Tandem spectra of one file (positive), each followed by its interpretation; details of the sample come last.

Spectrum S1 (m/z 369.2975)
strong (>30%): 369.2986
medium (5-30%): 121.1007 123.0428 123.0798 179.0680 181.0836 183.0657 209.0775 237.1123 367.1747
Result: No confident formula. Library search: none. Observed at 6.1 min.

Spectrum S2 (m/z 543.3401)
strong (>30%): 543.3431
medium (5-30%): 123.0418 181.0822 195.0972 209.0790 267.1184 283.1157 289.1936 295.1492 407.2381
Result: No confident formula. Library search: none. Observed at 5.9 min.

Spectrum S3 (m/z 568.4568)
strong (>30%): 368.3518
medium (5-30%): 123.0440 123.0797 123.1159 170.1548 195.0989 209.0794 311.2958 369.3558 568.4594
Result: C33H62NO6+; most likely C33H61NO6 as [M+H]+. No structure assigned. This scan alone may not settle the call. (p = 0.78). Observed at 5.7 min.
Candidates for C33H61NO6 [M+H]+, with the chance of each: CCCCCCCCCCCCCCCCCC(=O)OCCN1C(C)(C)CC(OC(=O)CCC(=O)O)CC1(C)C (in silico): 15%; other: 85%
Fragment ions: 568.4594 C33H62NO6+ (precursor); 368.3518 C23H46NO2+; 311.2958 C20H39O2+; 170.1548 C10H20NO+

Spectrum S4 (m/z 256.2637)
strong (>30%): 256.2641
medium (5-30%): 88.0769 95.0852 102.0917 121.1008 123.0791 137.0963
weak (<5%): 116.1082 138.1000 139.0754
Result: Ion formula C16H34NO+; adduct and structure open. This scan alone may not settle the call. Observed at 5.9 min.

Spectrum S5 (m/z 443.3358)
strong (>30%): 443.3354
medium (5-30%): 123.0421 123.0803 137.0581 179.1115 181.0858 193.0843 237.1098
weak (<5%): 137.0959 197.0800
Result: No confident formula. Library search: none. Observed at 5.9 min.

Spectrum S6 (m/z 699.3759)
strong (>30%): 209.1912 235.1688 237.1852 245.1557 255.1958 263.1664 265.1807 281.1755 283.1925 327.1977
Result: Formula candidates: C38H50F3N4O5+ 0.32. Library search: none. Observed at 5.7 min.

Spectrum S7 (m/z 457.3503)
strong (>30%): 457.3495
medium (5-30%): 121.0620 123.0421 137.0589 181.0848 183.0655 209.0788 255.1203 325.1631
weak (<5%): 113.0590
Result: No confident formula. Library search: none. Observed at 6.1 min.

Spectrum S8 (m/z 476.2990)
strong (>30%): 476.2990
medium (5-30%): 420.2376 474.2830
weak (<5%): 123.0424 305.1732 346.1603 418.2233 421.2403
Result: Ion formula probably C25H43NNaO6+. This scan alone may not settle the call. Observed at 5.9 min.

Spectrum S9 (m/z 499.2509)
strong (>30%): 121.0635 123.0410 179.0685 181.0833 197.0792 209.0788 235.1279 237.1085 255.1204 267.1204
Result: No confident formula. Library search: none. Observed at 6.6 min.

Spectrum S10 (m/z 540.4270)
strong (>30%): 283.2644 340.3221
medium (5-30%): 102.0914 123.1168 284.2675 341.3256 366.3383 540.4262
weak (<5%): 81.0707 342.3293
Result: C31H58NO6+; most likely C31H57NO6 as [M+H]+. No structure assigned. Likely class: Fatty Acyls. (p = 0.81). Observed at 5.3 min.
Candidates for C31H57NO6 [M+H]+, with the chance of each: CCCCCCCCCCCCCCCC(=O)OCCN1C(C)(C)CC(OC(=O)CCC(=O)O)CC1(C)C (in silico): 23%; other: 77%
Fragment ions: 540.4262 C31H58NO6+ (precursor); 366.3383 C23H44NO2+ (C8H14O4 lost); 340.3221 C21H42NO2+; 283.2644 C18H35O2+; 123.1168 C9H15+; 102.0914 C5H12NO+

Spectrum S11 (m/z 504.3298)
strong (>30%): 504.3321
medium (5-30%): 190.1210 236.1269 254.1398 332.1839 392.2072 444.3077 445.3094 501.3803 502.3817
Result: Ion formula probably C27H47NNaO6+. (p = 0.54). Observed at 6.2 min.
Fragment ions: 504.3321 C27H47NNaO6+ (precursor); 444.3077 C25H43NNaO4+ (C2H4O2 lost); 392.2072 C19H31NNaO6+ (C8H16 lost); 332.1839 C17H27NNaO4+ (C10H20O2 lost); 254.1398 C13H20NO4+; 236.1269 C11H19NNaO3+; 190.1210 C10H17NNaO+

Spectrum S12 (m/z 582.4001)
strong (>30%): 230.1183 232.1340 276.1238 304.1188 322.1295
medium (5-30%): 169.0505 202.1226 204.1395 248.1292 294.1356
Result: No confident formula. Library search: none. Observed at 6.3 min.

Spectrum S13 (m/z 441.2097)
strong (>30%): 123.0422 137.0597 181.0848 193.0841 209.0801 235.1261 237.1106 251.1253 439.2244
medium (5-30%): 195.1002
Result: C20H34NaO9+; most likely C20H34O9 as [M+Na]+. No structure assigned. This scan alone may not settle the call. (p = 0.79). Observed at 5.9 min.
Fragment ions: 251.1253 C12H20NaO4+ (C8H14O5 lost); 193.0841 C9H14NaO3+

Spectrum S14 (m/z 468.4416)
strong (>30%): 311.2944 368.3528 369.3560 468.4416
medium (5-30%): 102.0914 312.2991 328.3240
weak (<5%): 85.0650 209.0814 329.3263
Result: Ion formula probably C29H58NO3+. This scan alone may not settle the call. (p = 0.90). Observed at 5.6 min.
Fragment ions: 468.4416 C29H58NO3+ (precursor); 368.3528 C23H46NO2+ (C6H12O lost); 311.2944 C20H39O2+ (C9H19NO lost); 102.0914 C5H12NO+; 85.0650 C5H9O+

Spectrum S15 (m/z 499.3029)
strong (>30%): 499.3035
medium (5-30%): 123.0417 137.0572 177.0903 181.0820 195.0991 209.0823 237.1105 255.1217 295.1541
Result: C28H44NaO6+; most likely C28H44O6 as [M+Na]+. No structure assigned. This ion alone may not settle the call. (p = 0.71). Observed at 6.4 min.
Fragment ions: 499.3035 C28H44NaO6+ (precursor); 295.1541 C16H23O5+

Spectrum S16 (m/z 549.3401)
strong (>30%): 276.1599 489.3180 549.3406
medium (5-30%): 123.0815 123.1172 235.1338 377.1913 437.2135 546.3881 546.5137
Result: Precursor loses C2H4O2 to 489.3180. Fragments with one fitting formula: 123.1172 C9H15+, 123.0815 C8H11O+. No confident formula. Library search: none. Observed at 6.3 min.

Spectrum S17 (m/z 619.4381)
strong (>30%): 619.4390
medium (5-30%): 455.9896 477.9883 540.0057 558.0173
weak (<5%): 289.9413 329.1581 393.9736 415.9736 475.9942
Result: No confident formula. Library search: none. Observed at 5.8 min.

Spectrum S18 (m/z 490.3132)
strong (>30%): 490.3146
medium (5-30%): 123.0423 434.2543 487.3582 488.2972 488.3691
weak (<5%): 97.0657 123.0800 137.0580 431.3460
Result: Fragments with one fitting formula: 97.0657 C6H9O+. No confident formula. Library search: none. Observed at 6.0 min.

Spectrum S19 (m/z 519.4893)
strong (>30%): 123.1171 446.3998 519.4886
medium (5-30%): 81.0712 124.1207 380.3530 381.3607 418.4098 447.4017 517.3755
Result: C33H63N2O2+; most likely C33H62N2O2 as [M+H]+. No structure assigned. This scan alone may not settle the call. (p = 0.74). Observed at 6.1 min.
Candidates for C33H62N2O2 [M+H]+, with the chance of each: CCCCCCCCCCCCCCCCCCCCC1CC(=O)N(C2CC(C)(C)NC(C)(C)C2)C1=O (in silico): 13%; other: 87%
Fragment ions: 519.4886 C33H63N2O2+ (precursor); 446.3998 C29H52NO2+ (C4H11N lost); 380.3530 C24H46NO2+ (C9H17N lost); 123.1171 C9H15+

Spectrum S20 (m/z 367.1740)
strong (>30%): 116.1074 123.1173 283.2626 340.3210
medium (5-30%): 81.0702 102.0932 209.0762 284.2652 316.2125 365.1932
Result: Fragments with one fitting formula: 123.1173 C9H15+, 116.1074 C6H14NO+, 81.0702 C6H9+. No confident formula. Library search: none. Observed at 5.0 min.

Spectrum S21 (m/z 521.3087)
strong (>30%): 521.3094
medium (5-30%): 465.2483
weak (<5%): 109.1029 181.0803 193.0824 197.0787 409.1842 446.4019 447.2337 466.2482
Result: C27H46NaO8+; most likely C27H46O8 as [M+Na]+. No structure assigned. This scan alone may not settle the call. (p = 0.79). Observed at 6.3 min.
Fragment ions: 521.3094 C27H46NaO8+ (precursor); 465.2483 C23H38NaO8+ (C4H8 lost); 409.1842 C19H30NaO8+ (C8H16 lost)

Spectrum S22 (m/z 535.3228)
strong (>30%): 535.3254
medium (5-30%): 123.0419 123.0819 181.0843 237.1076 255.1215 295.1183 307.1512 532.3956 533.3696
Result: Ion formula probably C28H48NaO8+. This scan alone may not settle the call. (p = 0.73). Observed at 6.5 min.
Fragment ions: 535.3254 C28H48NaO8+ (precursor); 307.1512 C15H24NaO5+; 295.1183 C15H19O6+

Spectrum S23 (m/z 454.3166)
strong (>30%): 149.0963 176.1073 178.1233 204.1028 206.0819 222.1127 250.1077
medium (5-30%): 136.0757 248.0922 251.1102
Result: Ion formula probably C25H44NO6+. This ion alone may not settle the call. (p = 0.72). Observed at 5.9 min.
Fragment ions: 248.0922 C13H14NO4+; 222.1127 C12H16NO3+; 206.0819 C11H12NO3+; 204.1028 C12H14NO2+; 178.1233 C11H16NO+; 176.1073 C11H14NO+; 149.0963 C10H13O+; 136.0757 C8H10NO+

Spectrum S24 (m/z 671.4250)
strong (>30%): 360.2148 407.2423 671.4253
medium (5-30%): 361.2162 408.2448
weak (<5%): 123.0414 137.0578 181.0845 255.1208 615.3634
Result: Precursor loses C4H8 to 615.3634. Formula candidates: C36H60N2NaO8+ 0.10. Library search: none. Observed at 6.3 min.

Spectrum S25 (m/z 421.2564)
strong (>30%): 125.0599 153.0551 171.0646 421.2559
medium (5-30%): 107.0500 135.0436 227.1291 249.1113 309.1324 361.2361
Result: Ion formula probably C22H38NaO6+. (p = 0.66). Observed at 6.1 min.
Fragment ions: 421.2559 C22H38NaO6+ (precursor); 361.2361 C20H34NaO4+ (C2H4O2 lost); 309.1324 C14H22NaO6+ (C8H16 lost); 249.1113 C12H18NaO4+ (C10H20O2 lost); 227.1291 C12H19O4+ (C10H19NaO2 lost); 153.0551 C8H9O3+; 135.0436 C8H7O2+; 125.0599 C7H9O2+; 107.0500 C7H7O+

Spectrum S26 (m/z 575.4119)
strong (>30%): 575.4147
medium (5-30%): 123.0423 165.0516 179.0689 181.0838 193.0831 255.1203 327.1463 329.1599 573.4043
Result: No confident formula. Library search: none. Observed at 5.8 min.

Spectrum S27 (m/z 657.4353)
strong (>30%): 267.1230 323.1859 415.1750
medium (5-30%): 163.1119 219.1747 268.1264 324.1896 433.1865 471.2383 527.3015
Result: Tentatively CC(C)(C)c1cc(CCC(=O)OCC(CO)(CO)COC(=O)CCc2cc(C(C)(C)C)c(O)c(C(C)(C)C)c2)cc(C(C)(C)C)c1O (C39H60O8, [M+H]+). (p = 0.65). Observed at 6.0 min.
Candidates for C39H60O8 [M+H]+, with the chance of each: CC(C)(C)c1cc(CCC(=O)OCC(CO)(CO)COC(=O)CCc2cc(C(C)(C)C)c(O)c(C(C)(C)C)c2)cc(C(C)(C)C)c1O: 65%; CC(C)(C)c1cc(CCC(=O)OCC(C)(COC(=O)CCc2cc(C(C)(C)C)c(O)c(C(C)(C)C)c2)C(O)O)cc(C(C)(C)C)c1O: 7%; other: 28%
Fragment ions: 527.3015 C31H43O7+ (C8H18O lost); 471.2383 C27H35O7+ (C12H26O lost); 433.1865 C23H29O8+; 415.1750 C23H27O7+; 323.1859 C18H27O5+; 267.1230 C14H19O5+; 219.1747 C15H23O+; 163.1119 C11H15O+

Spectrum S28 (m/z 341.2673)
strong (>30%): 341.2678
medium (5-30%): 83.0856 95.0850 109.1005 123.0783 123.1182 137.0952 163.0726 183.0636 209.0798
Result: Ion formula probably C20H37O4+. This scan alone may not settle the call. Observed at 5.6 min.

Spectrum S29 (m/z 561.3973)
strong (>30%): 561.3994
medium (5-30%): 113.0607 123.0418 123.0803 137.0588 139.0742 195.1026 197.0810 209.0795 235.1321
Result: Fragments with one fitting formula: 113.0607 C6H9O2+. No confident formula. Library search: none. Observed at 5.5 min.

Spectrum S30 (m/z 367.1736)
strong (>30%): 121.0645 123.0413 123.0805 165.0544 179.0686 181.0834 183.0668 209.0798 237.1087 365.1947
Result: Ion formula probably C19H27O7+. This scan alone may not settle the call. Observed at 6.1 min.

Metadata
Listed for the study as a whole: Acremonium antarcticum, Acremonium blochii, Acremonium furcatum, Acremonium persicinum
MS platform: impact HD
Preparation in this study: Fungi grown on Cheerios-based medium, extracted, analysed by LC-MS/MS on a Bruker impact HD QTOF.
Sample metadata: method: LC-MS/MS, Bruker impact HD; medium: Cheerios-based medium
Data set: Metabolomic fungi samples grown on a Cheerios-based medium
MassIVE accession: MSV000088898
